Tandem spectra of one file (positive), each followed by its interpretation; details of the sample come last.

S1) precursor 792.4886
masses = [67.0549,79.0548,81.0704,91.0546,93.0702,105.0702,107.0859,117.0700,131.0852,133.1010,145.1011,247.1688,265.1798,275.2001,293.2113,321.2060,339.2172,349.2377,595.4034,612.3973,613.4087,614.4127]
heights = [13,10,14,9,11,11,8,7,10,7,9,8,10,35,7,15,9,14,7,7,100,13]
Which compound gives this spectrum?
[M+NH4]+ of C43H66O12; a weak lead is arabidopside A, CCC=CCC1C(=O)C=CC1CCCCCCCC(=O)OCC(COC1OC(CO)C(O)C(O)C1O)OC(=O)CCCCCC1C=CC(=O)C1CC=CCC or something close to it. Retention 649 s.
Chance of each structure for C43H66O12 [M+NH4]+: arabidopside A, CCC=CCC1C(=O)C=CC1CCCCCCCC(=O)OCC(COC1OC(CO)C(O)C(O)C1O)OC(=O)CCCCCC1C=CC(=O)C1CC=CCC (41%) | CCC=CCC1C(=O)C=CC1CCCCCCCC(=O)OC(COC(=O)CCCCCC1C=CC(=O)C1CC=CCC)COC1OC(CO)C(O)C(O)C1O (in silico) (6%) | none of these (53%)
Peak assignments: m/z 67.0549 C5H7+ | m/z 79.0548 C6H7+ | m/z 81.0704 C6H9+ | m/z 91.0546 C7H7+ | m/z 93.0702 C7H9+ | m/z 105.0702 C8H9+ | m/z 107.0859 C8H11+ | m/z 117.0700 C9H9+ | m/z 131.0852 C10H11+ | m/z 133.1010 C10H13+ | m/z 145.1011 C11H13+ | m/z 247.1688 C16H23O2+ | m/z 265.1798 C16H25O3+ | m/z 275.2001 C18H27O2+ | m/z 293.2113 C18H29O3+ | m/z 321.2060 C19H29O4+ | m/z 339.2172 C19H31O5+ | m/z 349.2377 C21H33O4+ | m/z 612.3973 C29H58NO12+ | m/z 613.4087 C37H57O7+

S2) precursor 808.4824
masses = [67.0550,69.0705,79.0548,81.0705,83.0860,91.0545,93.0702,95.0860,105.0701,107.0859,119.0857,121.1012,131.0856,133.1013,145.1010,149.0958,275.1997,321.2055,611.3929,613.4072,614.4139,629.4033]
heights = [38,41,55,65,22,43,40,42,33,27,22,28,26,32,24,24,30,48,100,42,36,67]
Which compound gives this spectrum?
Best ion formula, uncertain: C43H70NO13+. Retention 664 s.
Peak assignments: m/z 67.0550 C5H7+ | m/z 69.0705 C5H9+ | m/z 79.0548 C6H7+ | m/z 81.0705 C6H9+ | m/z 83.0860 C6H11+ | m/z 91.0545 C7H7+ | m/z 93.0702 C7H9+ | m/z 95.0860 C7H11+ | m/z 105.0701 C8H9+ | m/z 107.0859 C8H11+ | m/z 119.0857 C9H11+ | m/z 121.1012 C9H13+ | m/z 131.0856 C10H11+ | m/z 133.1013 C10H13+ | m/z 145.1010 C11H13+ | m/z 149.0958 C10H13O+ | m/z 321.2055 C19H29O4+ | m/z 614.4139 C29H60NO12+

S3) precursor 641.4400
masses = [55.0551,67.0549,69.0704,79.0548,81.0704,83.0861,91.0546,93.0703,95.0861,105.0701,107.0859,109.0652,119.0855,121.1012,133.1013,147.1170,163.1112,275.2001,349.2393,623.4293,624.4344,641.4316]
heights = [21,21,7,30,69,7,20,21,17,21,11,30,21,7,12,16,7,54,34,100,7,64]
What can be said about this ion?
Small ions: 147.1170 C11H15+, 133.1013 C10H13+, 121.1012 C9H13+, 119.0855 C9H11+, 109.0652 C7H9O+, 107.0859 C8H11+, 105.0701 C8H9+, 95.0861 C7H11+, 93.0703 C7H9+, 91.0546 C7H7+, 83.0861 C6H11+, 81.0704 C6H9+, 79.0548 C6H7+, 69.0704 C5H9+. No confident formula. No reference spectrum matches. Retention 666 s.

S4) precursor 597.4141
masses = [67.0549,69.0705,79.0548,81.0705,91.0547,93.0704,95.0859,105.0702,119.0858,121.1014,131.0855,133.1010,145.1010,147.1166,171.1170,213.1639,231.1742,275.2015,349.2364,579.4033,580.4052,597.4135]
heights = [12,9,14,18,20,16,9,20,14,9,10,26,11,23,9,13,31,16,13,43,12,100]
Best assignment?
Small ions: 171.1170 C13H15+, 147.1166 C11H15+, 145.1010 C11H13+, 133.1010 C10H13+, 131.0855 C10H11+, 121.1014 C9H13+, 119.0858 C9H11+, 105.0702 C8H9+, 95.0859 C7H11+, 93.0704 C7H9+, 91.0547 C7H7+, 81.0705 C6H9+, 79.0548 C6H7+, 69.0705 C5H9+. No confident formula. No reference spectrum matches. Retention 666 s.

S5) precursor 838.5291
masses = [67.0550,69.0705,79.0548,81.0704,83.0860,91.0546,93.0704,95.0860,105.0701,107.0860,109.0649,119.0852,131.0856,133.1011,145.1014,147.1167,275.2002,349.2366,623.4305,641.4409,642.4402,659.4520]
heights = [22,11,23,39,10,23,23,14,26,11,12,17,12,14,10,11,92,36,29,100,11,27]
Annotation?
Best ion formula, uncertain: C45H76NO13+. Retention 669 s.
Peak assignments: m/z 67.0550 C5H7+ | m/z 69.0705 C5H9+ | m/z 79.0548 C6H7+ | m/z 81.0704 C6H9+ | m/z 83.0860 C6H11+ | m/z 91.0546 C7H7+ | m/z 93.0704 C7H9+ | m/z 95.0860 C7H11+ | m/z 105.0701 C8H9+ | m/z 107.0860 C8H11+ | m/z 109.0649 C7H9O+ | m/z 119.0852 C9H11+ | m/z 131.0856 C10H11+ | m/z 133.1011 C10H13+ | m/z 145.1014 C11H13+ | m/z 147.1167 C11H15+ | m/z 275.2002 C18H27O2+ | m/z 641.4409 C39H61O7+ | m/z 659.4520 C39H63O8+

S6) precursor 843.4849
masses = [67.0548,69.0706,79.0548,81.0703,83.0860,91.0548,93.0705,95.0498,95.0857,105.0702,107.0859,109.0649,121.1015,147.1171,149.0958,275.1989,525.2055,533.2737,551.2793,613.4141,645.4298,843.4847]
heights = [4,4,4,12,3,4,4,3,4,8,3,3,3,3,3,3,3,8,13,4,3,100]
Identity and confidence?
Small ions: 149.0958 C10H13O+, 147.1171 C11H15+, 121.1015 C9H13+, 109.0649 C7H9O+, 107.0859 C8H11+, 105.0702 C8H9+, 95.0857 C7H11+, 95.0498 C6H7O+, 93.0705 C7H9+, 91.0548 C7H7+, 83.0860 C6H11+, 81.0703 C6H9+, 79.0548 C6H7+, 67.0548 C5H7+. No confident formula. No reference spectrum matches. Retention 670 s.

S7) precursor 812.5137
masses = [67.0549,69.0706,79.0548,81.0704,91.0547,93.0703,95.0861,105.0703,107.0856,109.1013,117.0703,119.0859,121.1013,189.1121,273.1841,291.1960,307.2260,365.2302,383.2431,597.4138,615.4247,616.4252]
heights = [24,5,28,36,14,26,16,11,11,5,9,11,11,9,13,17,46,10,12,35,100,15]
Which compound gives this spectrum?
Best ion formula, uncertain: C43H74NO13+. Retention 671 s.
Peak assignments: m/z 67.0549 C5H7+ | m/z 69.0706 C5H9+ | m/z 79.0548 C6H7+ | m/z 81.0704 C6H9+ | m/z 91.0547 C7H7+ | m/z 93.0703 C7H9+ | m/z 95.0861 C7H11+ | m/z 105.0703 C8H9+ | m/z 107.0856 C8H11+ | m/z 109.1013 C8H13+ | m/z 117.0703 C9H9+ | m/z 119.0859 C9H11+ | m/z 121.1013 C9H13+ | m/z 189.1121 C9H17O4+ | m/z 291.1960 C18H27O3+ | m/z 383.2431 C21H35O6+ | m/z 615.4247 C37H59O7+

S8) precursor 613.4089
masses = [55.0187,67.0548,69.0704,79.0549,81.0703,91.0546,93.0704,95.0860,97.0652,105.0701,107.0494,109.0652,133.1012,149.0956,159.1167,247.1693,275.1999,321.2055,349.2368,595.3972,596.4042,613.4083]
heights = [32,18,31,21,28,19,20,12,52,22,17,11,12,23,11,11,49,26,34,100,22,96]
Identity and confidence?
Small ions: 159.1167 C12H15+, 133.1012 C10H13+, 109.0652 C7H9O+, 107.0494 C7H7O+, 105.0701 C8H9+, 97.0652 C6H9O+, 95.0860 C7H11+, 93.0704 C7H9+, 91.0546 C7H7+, 81.0703 C6H9+, 69.0704 C5H9+, 67.0548 C5H7+. No confident formula. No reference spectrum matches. Retention 672 s.

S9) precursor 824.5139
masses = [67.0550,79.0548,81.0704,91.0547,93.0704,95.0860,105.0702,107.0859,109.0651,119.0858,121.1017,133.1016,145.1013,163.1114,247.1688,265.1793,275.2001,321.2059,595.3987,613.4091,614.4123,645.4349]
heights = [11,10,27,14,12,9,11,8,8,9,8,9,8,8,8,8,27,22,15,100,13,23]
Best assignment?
Best ion formula, uncertain: C44H74NO13+. This ion alone may not settle the call. Retention 677 s.
Peak assignments: m/z 67.0550 C5H7+ | m/z 79.0548 C6H7+ | m/z 81.0704 C6H9+ | m/z 91.0547 C7H7+ | m/z 93.0704 C7H9+ | m/z 95.0860 C7H11+ | m/z 105.0702 C8H9+ | m/z 107.0859 C8H11+ | m/z 109.0651 C7H9O+ | m/z 119.0858 C9H11+ | m/z 121.1017 C9H13+ | m/z 133.1016 C10H13+ | m/z 145.1013 C11H13+ | m/z 163.1114 C11H15O+ | m/z 247.1688 C16H23O2+ | m/z 265.1793 C16H25O3+ | m/z 275.2001 C18H27O2+ | m/z 321.2059 C19H29O4+ | m/z 613.4091 C37H57O7+ | m/z 645.4349 C38H61O8+

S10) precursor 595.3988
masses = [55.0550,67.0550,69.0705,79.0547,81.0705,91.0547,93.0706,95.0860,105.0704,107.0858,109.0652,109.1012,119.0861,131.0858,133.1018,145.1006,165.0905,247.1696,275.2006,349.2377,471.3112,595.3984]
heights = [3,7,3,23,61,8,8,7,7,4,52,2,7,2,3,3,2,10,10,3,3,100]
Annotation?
Formula candidates: C37H55O6+, score 0.79. Assuming C37H55O6+: main product ions: 471.3112 C29H43O5+, 349.2377 C21H33O4+, 275.2006 C18H27O2+, 247.1696 C16H23O2+, 145.1006 C11H13+, 133.1018 C10H13+, 131.0858 C10H11+, 119.0861 C9H11+, 109.0652 C7H9O+, 107.0858 C8H11+, 105.0704 C8H9+, 95.0860 C7H11+, 93.0706 C7H9+, 91.0547 C7H7+, 81.0705 C6H9+, 79.0547 C6H7+, 69.0705 C5H9+, 67.0550 C5H7+, 55.0550 C4H7+. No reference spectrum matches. Retention 681 s.

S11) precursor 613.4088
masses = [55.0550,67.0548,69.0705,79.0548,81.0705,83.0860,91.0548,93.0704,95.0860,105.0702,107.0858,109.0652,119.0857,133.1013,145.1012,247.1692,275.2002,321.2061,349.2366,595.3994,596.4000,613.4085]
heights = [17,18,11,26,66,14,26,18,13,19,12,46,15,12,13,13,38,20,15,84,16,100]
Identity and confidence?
Precursor loses H2O to 595.3994. Small ions: 145.1012 C11H13+, 133.1013 C10H13+, 119.0857 C9H11+, 109.0652 C7H9O+, 107.0858 C8H11+, 105.0702 C8H9+, 95.0860 C7H11+, 93.0704 C7H9+, 91.0548 C7H7+, 83.0860 C6H11+, 79.0548 C6H7+, 67.0548 C5H7+. No confident formula. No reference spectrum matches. Retention 685 s.

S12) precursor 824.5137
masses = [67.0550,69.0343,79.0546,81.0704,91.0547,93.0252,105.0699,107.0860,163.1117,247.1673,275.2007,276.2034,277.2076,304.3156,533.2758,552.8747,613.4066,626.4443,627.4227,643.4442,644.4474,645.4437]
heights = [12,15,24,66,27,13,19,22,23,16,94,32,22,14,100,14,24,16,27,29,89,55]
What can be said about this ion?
Small ions: 163.1117 C11H15O+, 107.0860 C8H11+, 105.0699 C8H9+, 91.0547 C7H7+, 81.0704 C6H9+, 79.0546 C6H7+. No confident formula. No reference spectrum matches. Retention 689 s.

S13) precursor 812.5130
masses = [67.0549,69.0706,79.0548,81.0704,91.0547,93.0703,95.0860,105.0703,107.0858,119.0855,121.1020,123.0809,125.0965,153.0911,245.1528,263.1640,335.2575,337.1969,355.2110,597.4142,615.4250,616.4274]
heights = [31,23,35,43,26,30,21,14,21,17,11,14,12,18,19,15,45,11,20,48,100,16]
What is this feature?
Small ions: 125.0965 C8H13O+, 123.0809 C8H11O+, 119.0855 C9H11+, 107.0858 C8H11+, 105.0703 C8H9+, 95.0860 C7H11+, 93.0703 C7H9+, 91.0547 C7H7+, 81.0704 C6H9+, 79.0548 C6H7+. No confident formula. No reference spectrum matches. Retention 701 s.

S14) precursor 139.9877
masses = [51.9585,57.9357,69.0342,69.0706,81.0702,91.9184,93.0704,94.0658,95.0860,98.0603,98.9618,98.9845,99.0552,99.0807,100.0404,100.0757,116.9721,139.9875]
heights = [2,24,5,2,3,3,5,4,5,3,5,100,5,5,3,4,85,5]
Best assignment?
No confident formula. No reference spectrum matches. Retention 708 s.

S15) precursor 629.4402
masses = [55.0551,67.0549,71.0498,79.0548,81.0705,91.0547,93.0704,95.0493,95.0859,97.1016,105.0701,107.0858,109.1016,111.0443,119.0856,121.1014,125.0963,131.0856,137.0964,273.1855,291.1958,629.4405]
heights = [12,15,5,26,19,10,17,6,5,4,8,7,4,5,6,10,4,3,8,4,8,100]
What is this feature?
Formula candidates: C38H61O7+, score 0.69. The first would be C38H60O7 as [M+H]+. Assuming C38H61O7+: main product ions: 291.1958 C18H27O3+, 273.1855 C18H25O2+, 137.0964 C9H13O+, 131.0856 C10H11+, 125.0963 C8H13O+, 121.1014 C9H13+, 119.0856 C9H11+, 111.0443 C6H7O2+, 109.1016 C8H13+, 107.0858 C8H11+, 105.0701 C8H9+, 97.1016 C7H13+, 95.0859 C7H11+, 95.0493 C6H7O+, 93.0704 C7H9+, 91.0547 C7H7+, 81.0705 C6H9+, 79.0548 C6H7+, 71.0498 C4H7O+, 67.0549 C5H7+, 55.0551 C4H7+. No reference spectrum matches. Retention 716 s.

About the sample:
Sample: run type: pooled QC
Study: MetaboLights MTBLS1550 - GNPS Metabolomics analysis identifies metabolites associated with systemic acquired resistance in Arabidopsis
Keywords: GNPS Metabolomics MetaboLights
Accession: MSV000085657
